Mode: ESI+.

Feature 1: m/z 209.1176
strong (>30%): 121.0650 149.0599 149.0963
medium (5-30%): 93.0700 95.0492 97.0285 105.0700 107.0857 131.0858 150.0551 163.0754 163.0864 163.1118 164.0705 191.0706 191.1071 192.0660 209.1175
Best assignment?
Neutral losses: H2O to 191.1071, CH2O2 to 163.1118, C2H6O to 163.0754, C2H4O2 to 149.0963. By mass alone: 163.1118 C11H15O+, 163.0864 C9H11N2O+, 149.0963 C10H13O+, 131.0858 C10H11+, 121.0650 C8H9O+, 107.0857 C8H11+, 105.0700 C8H9+, 97.0285 C5H5O2+, 95.0492 C6H7O+, 93.0700 C7H9+. It comes off at 2.3 min.

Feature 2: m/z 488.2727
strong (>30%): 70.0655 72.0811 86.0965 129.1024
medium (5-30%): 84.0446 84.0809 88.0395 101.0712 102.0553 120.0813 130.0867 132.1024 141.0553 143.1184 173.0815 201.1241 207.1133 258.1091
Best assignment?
Best ion formula, uncertain: C21H38N5O8+. Confidence 0.66. It comes off at 2.3 min.
Peak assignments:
m/z 258.1091 C10H16N3O5+
m/z 207.1133 C11H15N2O2+
m/z 201.1241 C9H17N2O3+
m/z 143.1184 C7H15N2O+
m/z 141.0553 C7H9O3+
m/z 132.1024 C6H14NO2+
m/z 130.0867 C6H12NO2+
m/z 129.1024 C6H13N2O+
m/z 120.0813 C8H10N+
m/z 102.0553 C4H8NO2+
m/z 101.0712 C4H9N2O+
m/z 88.0395 C3H6NO2+
m/z 86.0965 C5H12N+
m/z 84.0809 C5H10N+
m/z 84.0446 C4H6NO+
m/z 72.0811 C4H10N+
m/z 70.0655 C4H8N+

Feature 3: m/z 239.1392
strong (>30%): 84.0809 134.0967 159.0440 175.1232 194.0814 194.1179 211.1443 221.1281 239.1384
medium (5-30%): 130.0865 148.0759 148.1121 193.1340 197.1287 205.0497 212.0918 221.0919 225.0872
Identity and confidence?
Likely formula C12H18N2O3 ([M+H]+, ion C12H19N2O3+). Confidence 0.85. It comes off at 2.3 min.
Ranked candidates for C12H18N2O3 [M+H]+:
2-amino-6-(2-formyl-5-methylpyrrol-1-yl)hexanoic acid, Cc1ccc(C=O)n1CCCCC(N)C(=O)O (in silico) 15%
none of these 85%
Peak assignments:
m/z 239.1384 C12H19N2O3+ precursor
m/z 221.1281 C12H17N2O2+ loss of H2O
m/z 211.1443 C11H19N2O2+ loss of CO
m/z 197.1287 C10H17N2O2+ loss of C2H2O
m/z 194.1179 C11H16NO2+ loss of CH3NO
m/z 194.0814 C10H12NO3+ loss of C2H7N
m/z 193.1340 C11H17N2O+ loss of CH2O2
m/z 175.1232 C11H15N2+ loss of CH2O2 + H2O
m/z 148.1121 C10H14N+ loss of C2H5NO3
m/z 148.0759 C9H10NO+ loss of C3H9NO2
m/z 134.0967 C9H12N+
m/z 130.0865 C6H12NO2+
m/z 84.0809 C5H10N+

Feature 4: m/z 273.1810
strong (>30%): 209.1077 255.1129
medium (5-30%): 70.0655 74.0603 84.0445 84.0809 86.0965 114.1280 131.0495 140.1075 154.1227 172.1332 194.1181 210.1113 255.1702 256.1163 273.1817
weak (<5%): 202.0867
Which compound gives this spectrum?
Best ion formula, uncertain: C13H25N2O4+. Another ion of the same compound would help confirm this. It comes off at 2.4 min.

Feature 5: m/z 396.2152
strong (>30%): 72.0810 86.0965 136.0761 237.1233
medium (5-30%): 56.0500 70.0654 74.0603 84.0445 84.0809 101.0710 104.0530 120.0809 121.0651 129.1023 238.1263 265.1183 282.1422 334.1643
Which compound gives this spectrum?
By mass alone: 136.0761 C8H10NO+, 129.1023 C6H13N2O+, 121.0651 C8H9O+, 120.0809 C8H10N+, 101.0710 C4H9N2O+, 86.0965 C5H12N+, 84.0809 C5H10N+, 84.0445 C4H6NO+, 74.0603 C3H8NO+, 72.0810 C4H10N+, 70.0654 C4H8N+, 56.0500 C3H6N+. It comes off at 2.4 min.

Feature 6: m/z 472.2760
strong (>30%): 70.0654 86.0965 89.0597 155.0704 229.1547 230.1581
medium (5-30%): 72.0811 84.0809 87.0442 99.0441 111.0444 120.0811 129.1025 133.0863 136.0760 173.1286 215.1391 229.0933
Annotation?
Composition C20H42NO11+; not identified further. A better scan would help confirm this. Confidence 0.95. It comes off at 2.5 min.
Peak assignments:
m/z 155.0704 C8H11O3+
m/z 133.0863 C6H13O3+
m/z 111.0444 C6H7O2+
m/z 99.0441 C5H7O2+
m/z 89.0597 C4H9O2+
m/z 87.0442 C4H7O2+

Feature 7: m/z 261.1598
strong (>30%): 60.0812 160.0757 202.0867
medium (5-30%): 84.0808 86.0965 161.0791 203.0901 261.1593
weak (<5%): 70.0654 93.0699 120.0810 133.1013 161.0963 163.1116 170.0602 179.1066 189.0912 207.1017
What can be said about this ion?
Likely COC(=O)C(Cc1c[nH]c2ccccc12)[N+](C)(C)C (C15H21N2O2, [M]+). Likely class: Carboxylic acids and derivatives. Confidence 0.70. It comes off at 2.5 min.
Ranked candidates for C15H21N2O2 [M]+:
COC(=O)C(Cc1c[nH]c2ccccc12)[N+](C)(C)C 70%
none of these 30%
Peak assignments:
m/z 261.1593 C15H21N2O2+ precursor
m/z 202.0867 C12H12NO2+ (piece *C(Cc1c[nH]c2ccccc12)C(=O)OC)
m/z 160.0757 C10H10NO+
m/z 86.0965 C5H12N+
m/z 84.0808 C5H10N+
m/z 70.0654 C4H8N+
m/z 60.0812 C3H10N+ protonated trimethylamine

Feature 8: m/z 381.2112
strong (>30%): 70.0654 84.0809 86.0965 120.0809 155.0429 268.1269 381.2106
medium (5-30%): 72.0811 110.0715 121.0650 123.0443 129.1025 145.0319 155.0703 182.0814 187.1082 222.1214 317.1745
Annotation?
Likely formula C16H30N4O5 ([M+Na]+, ion C16H30N4NaO5+). Confidence 0.87. It comes off at 2.5 min.
Peak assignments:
m/z 381.2106 C16H30N4NaO5+ precursor
m/z 268.1269 C10H19N3NaO4+
m/z 222.1214 C9H17N3NaO2+
m/z 187.1082 C8H15N2O3+
m/z 182.0814 C9H12NO3+
m/z 155.0703 C8H11O3+
m/z 155.0429 C4H8N2NaO3+
m/z 129.1025 C6H13N2O+
m/z 123.0443 C7H7O2+
m/z 121.0650 C8H9O+
m/z 120.0809 C8H10N+
m/z 110.0715 C5H8N3+
m/z 86.0965 C5H12N+
m/z 84.0809 C5H10N+
m/z 72.0811 C4H10N+
m/z 70.0654 C4H8N+

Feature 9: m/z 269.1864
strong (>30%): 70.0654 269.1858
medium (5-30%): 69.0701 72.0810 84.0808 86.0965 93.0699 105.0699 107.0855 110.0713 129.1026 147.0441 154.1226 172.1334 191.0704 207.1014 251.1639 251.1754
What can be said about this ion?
Neutral losses: H2O to 251.1754. Tentative formulas, best first: C14H25N2O3+ (79% of fragment height). Top candidate: [M+H]+ of C14H24N2O3. Assuming C14H25N2O3+: fragments: 251.1754 C14H23N2O2+, 172.1334 C9H18NO2+, 154.1226 C9H16NO+, 147.0441 C9H7O2+, 129.1026 C6H13N2O+, 107.0855 C8H11+, 105.0699 C8H9+, 93.0699 C7H9+, 86.0965 C5H12N+, 84.0808 C5H10N+, 72.0810 C4H10N+, 70.0654 C4H8N+, 69.0701 C5H9+. It comes off at 2.5 min.

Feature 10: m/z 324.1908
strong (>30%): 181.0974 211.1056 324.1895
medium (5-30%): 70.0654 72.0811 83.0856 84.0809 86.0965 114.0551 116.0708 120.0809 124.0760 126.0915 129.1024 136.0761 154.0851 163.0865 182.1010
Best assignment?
Best ion formula, uncertain: C14H27N3NaO4+. Confidence 0.50. It comes off at 2.5 min.
Peak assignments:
m/z 324.1895 C14H27N3NaO4+ precursor
m/z 211.1056 C8H16N2NaO3+
m/z 181.0974 C9H13N2O2+
m/z 163.0865 C9H11N2O+
m/z 154.0851 C6H13NNaO2+
m/z 136.0761 C8H10NO+
m/z 129.1024 C6H13N2O+
m/z 126.0915 C7H12NO+
m/z 124.0760 C7H10NO+
m/z 120.0809 C8H10N+
m/z 116.0708 C5H10NO2+
m/z 114.0551 C5H8NO2+
m/z 86.0965 C5H12N+
m/z 84.0809 C5H10N+
m/z 83.0856 C6H11+
m/z 72.0811 C4H10N+
m/z 70.0654 C4H8N+

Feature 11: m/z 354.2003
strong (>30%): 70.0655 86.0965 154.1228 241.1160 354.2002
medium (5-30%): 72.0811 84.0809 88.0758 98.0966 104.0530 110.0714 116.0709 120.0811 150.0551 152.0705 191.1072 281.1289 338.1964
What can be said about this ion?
Likely formula C15H29N3O5 ([M+Na]+, ion C15H29N3NaO5+). Another ion of the same compound would help confirm this. Confidence 0.77. It comes off at 2.5 min.
Peak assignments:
m/z 354.2002 C15H29N3NaO5+ precursor
m/z 241.1160 C9H18N2NaO4+
m/z 191.1072 C12H15O2+
m/z 154.1228 C9H16NO+
m/z 152.0705 C8H10NO2+
m/z 150.0551 C8H8NO2+
m/z 120.0811 C8H10N+
m/z 116.0709 C5H10NO2+
m/z 110.0714 C5H8N3+
m/z 98.0966 C6H12N+
m/z 88.0758 C4H10NO+
m/z 86.0965 C5H12N+
m/z 84.0809 C5H10N+
m/z 72.0811 C4H10N+
m/z 70.0655 C4H8N+

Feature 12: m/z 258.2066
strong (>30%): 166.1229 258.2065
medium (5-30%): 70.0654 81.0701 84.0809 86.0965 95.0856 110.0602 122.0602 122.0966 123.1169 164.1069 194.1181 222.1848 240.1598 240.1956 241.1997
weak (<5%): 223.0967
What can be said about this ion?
Best ion formula, uncertain: C14H28NO3+. Confidence 0.80. It comes off at 2.6 min.
Peak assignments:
m/z 258.2065 C14H28NO3+ precursor
m/z 240.1956 C14H26NO2+ loss of H2O
m/z 222.1848 C14H24NO+ loss of 2 H2O
m/z 123.1169 C9H15+
m/z 122.0966 C8H12N+
m/z 122.0602 C7H8NO+
m/z 110.0602 C6H8NO+
m/z 95.0856 C7H11+
m/z 86.0965 C5H12N+
m/z 84.0809 C5H10N+
m/z 81.0701 C6H9+
m/z 70.0654 C4H8N+

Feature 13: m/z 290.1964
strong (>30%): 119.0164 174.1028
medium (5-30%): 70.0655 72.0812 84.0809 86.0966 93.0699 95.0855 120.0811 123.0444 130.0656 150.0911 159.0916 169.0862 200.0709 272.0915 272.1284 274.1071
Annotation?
Composition C14H28NO5+; not identified further. A better scan would help confirm this. It comes off at 2.6 min.

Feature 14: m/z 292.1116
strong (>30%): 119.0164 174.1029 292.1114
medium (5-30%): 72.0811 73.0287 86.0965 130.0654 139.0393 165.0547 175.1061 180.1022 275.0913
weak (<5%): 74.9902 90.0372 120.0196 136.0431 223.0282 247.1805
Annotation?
Likely formula C14H17N3O2S ([M+H]+, ion C14H18N3O2S+). Confidence 0.70. It comes off at 2.6 min.
Peak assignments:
m/z 292.1114 C14H18N3O2S+ precursor
m/z 180.1022 C10H14NO2+
m/z 174.1029 C10H12N3+
m/z 136.0431 C4H10NO2S+
m/z 130.0654 C9H8N+
m/z 119.0164 C4H7O2S+
m/z 90.0372 C3H8NS+
m/z 86.0965 C5H12N+
m/z 74.9902 C2H3OS+
m/z 73.0287 C3H5O2+
m/z 72.0811 C4H10N+

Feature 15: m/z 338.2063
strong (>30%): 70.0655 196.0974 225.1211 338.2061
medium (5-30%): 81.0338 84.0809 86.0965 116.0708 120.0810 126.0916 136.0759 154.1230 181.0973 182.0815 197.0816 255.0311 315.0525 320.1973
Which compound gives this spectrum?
Likely formula C15H29N3O4 ([M+Na]+, ion C15H29N3NaO4+). Confidence 0.85. It comes off at 2.6 min.
Peak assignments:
m/z 338.2061 C15H29N3NaO4+ precursor
m/z 225.1211 C9H18N2NaO3+
m/z 197.0816 C10H13O4+
m/z 196.0974 C10H14NO3+
m/z 182.0815 C9H12NO3+
m/z 181.0973 C9H13N2O2+
m/z 154.1230 C9H16NO+
m/z 136.0759 C8H10NO+
m/z 126.0916 C7H12NO+
m/z 120.0810 C8H10N+
m/z 116.0708 C5H10NO2+
m/z 86.0965 C5H12N+
m/z 84.0809 C5H10N+
m/z 81.0338 C5H5O+
m/z 70.0655 C4H8N+

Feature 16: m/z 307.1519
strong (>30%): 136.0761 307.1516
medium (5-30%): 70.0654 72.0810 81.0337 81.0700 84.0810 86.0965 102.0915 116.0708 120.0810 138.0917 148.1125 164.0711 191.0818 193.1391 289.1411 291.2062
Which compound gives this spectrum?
Neutral losses: H2O to 289.1411. By mass alone: 148.1125 C10H14N+, 138.0917 C8H12NO+, 136.0761 C8H10NO+, 120.0810 C8H10N+, 116.0708 C5H10NO2+, 102.0915 C5H12NO+, 86.0965 C5H12N+, 84.0810 C5H10N+, 81.0700 C6H9+, 81.0337 C5H5O+, 72.0810 C4H10N+, 70.0654 C4H8N+. It comes off at 2.7 min.

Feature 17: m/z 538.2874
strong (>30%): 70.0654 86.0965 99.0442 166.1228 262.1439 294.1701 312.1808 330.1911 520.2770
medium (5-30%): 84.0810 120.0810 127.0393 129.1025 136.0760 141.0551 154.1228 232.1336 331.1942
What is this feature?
Best ion formula, uncertain: C24H44NO12+. Confidence 0.69. It comes off at 2.7 min.
Peak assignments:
m/z 520.2770 C24H42NO11+ loss of H2O
m/z 330.1911 C16H28NO6+
m/z 312.1808 C16H26NO5+
m/z 294.1701 C16H24NO4+
m/z 262.1439 C15H20NO3+
m/z 232.1336 C14H18NO2+
m/z 166.1228 C10H16NO+
m/z 154.1228 C9H16NO+
m/z 141.0551 C7H9O3+
m/z 136.0760 C8H10NO+
m/z 127.0393 C6H7O3+
m/z 120.0810 C8H10N+
m/z 99.0442 C5H7O2+
m/z 86.0965 C5H12N+
m/z 84.0810 C5H10N+
m/z 70.0654 C4H8N+

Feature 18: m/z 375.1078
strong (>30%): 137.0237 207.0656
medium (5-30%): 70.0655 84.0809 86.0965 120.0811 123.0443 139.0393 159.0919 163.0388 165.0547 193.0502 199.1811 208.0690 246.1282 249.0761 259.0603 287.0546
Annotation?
By mass alone: 159.0919 C10H11N2+, 139.0393 C7H7O3+, 123.0443 C7H7O2+, 120.0811 C8H10N+, 86.0965 C5H12N+, 84.0809 C5H10N+, 70.0655 C4H8N+. It comes off at 2.7 min.

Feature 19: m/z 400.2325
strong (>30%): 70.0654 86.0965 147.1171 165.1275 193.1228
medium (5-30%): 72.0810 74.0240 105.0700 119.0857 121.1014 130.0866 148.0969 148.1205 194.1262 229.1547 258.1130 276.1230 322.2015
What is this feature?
Best ion formula, uncertain: C20H34NO7+. Confidence 0.56. It comes off at 2.8 min.
Peak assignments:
m/z 322.2015 C18H28NO4+ loss of C2H6O3
m/z 193.1228 C12H17O2+
m/z 165.1275 C11H17O+
m/z 148.0969 C6H14NO3+
m/z 147.1171 C11H15+
m/z 130.0866 C6H12NO2+
m/z 121.1014 C9H13+
m/z 119.0857 C9H11+
m/z 105.0700 C8H9+
m/z 86.0965 C5H12N+
m/z 74.0240 C2H4NO2+
m/z 72.0810 C4H10N+
m/z 70.0654 C4H8N+

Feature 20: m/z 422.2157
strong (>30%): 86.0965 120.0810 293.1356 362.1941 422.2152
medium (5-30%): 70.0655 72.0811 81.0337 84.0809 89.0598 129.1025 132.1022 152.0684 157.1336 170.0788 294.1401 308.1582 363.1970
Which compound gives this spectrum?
Best ion formula, uncertain: C20H33NNaO7+. Another ion of the same compound would help confirm this. Confidence 0.57. It comes off at 2.8 min.
Peak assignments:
m/z 422.2152 C20H33NNaO7+ precursor
m/z 362.1941 C18H29NNaO5+ loss of C2H4O2
m/z 293.1356 C14H22NaO5+
m/z 170.0788 C6H13NNaO3+
m/z 152.0684 C6H11NNaO2+
m/z 132.1022 C6H14NO2+
m/z 120.0810 C8H10N+
m/z 89.0598 C4H9O2+
m/z 86.0965 C5H12N+
m/z 84.0809 C5H10N+
m/z 81.0337 C5H5O+
m/z 72.0811 C4H10N+
m/z 70.0655 C4H8N+

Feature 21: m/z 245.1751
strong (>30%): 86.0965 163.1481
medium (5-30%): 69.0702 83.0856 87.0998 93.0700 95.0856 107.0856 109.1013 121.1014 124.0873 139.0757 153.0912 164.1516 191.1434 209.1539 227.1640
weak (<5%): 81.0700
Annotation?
Neutral losses: 2 H2O to 209.1539, 3 H2O to 191.1434. By mass alone: 124.0873 C6H10N3+, 109.1013 C8H13+, 95.0856 C7H11+, 86.0965 C5H12N+, 83.0856 C6H11+, 69.0702 C5H9+. It comes off at 2.8 min.

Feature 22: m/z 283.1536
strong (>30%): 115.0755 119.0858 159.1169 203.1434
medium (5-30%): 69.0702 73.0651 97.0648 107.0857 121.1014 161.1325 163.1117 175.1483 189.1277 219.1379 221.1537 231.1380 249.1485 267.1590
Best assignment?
Likely formula C15H22O5 ([M+H]+, ion C15H23O5+). Confidence 0.75. It comes off at 2.8 min.
Ranked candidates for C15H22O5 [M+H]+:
artemisinin, CC1CCC2C(C)C(=O)OC3OC4(C)CCC1C32OO4 28%
CC1CCC2C(C)C(=O)OC23C2OOC(C)(CCC13)O2 15%
CCC12CCC3C(C)CCC4CC(=O)OC(O1)C43OO2 4%
none of these 53%
Peak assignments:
m/z 221.1537 C14H21O2+ loss of CH2O3
m/z 219.1379 C14H19O2+ loss of CH2O2 + H2O
m/z 203.1434 C14H19O+ loss of CH4O4
m/z 189.1277 C13H17O+ loss of C2H6O4
m/z 175.1483 C13H19+
m/z 163.1117 C11H15O+
m/z 161.1325 C12H17+
m/z 159.1169 C12H15+
m/z 121.1014 C9H13+
m/z 119.0858 C9H11+
m/z 115.0755 C6H11O2+
m/z 107.0857 C8H11+
m/z 97.0648 C6H9O+
m/z 73.0651 C4H9O+
m/z 69.0702 C5H9+

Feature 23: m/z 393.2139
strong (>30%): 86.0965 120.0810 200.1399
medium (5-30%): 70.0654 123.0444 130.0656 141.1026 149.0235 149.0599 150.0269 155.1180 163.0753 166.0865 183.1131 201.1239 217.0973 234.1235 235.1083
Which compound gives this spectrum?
Tentatively Asn-Ile-Phe, CCC(C)C(NC(=O)C(N)CC(N)=O)C(=O)NC(Cc1ccccc1)C(=O)O or a related isomer (C19H28N4O5, [M+H]+). Confidence 0.52. It comes off at 2.8 min.
Peak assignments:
m/z 235.1083 C12H15N2O3+
m/z 234.1235 C12H16N3O2+
m/z 217.0973 C12H13N2O2+
m/z 201.1239 C9H17N2O3+
m/z 200.1399 C9H18N3O2+
m/z 183.1131 C9H15N2O2+
m/z 166.0865 C9H12NO2+
m/z 163.0753 C10H11O2+
m/z 155.1180 C8H15N2O+
m/z 149.0599 C9H9O2+
m/z 149.0235 C8H5O3+
m/z 141.1026 C7H13N2O+
m/z 130.0656 C9H8N+
m/z 123.0444 C7H7O2+
m/z 120.0810 C8H10N+
m/z 86.0965 C5H12N+
m/z 70.0654 C4H8N+

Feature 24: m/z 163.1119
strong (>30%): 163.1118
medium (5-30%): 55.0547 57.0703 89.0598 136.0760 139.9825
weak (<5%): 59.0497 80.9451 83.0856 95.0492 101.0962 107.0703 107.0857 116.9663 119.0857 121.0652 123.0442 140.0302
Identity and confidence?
Composition C11H15O+; not identified further. A better scan would help confirm this. It comes off at 2.8 min.

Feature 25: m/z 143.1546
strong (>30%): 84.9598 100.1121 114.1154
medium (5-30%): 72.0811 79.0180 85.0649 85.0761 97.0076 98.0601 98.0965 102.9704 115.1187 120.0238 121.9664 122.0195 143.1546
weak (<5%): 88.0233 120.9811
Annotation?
Likely formula C8H18N2 ([M+H]+, ion C8H19N2+). Confidence 0.73. It comes off at 2.8 min.
Peak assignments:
m/z 143.1546 C8H19N2+ precursor
m/z 100.1121 C6H14N+ loss of C2H5N
m/z 98.0965 C6H12N+ loss of C2H7N
m/z 85.0761 C4H9N2+ loss of C4H10
m/z 72.0811 C4H10N+ loss of C4H9N
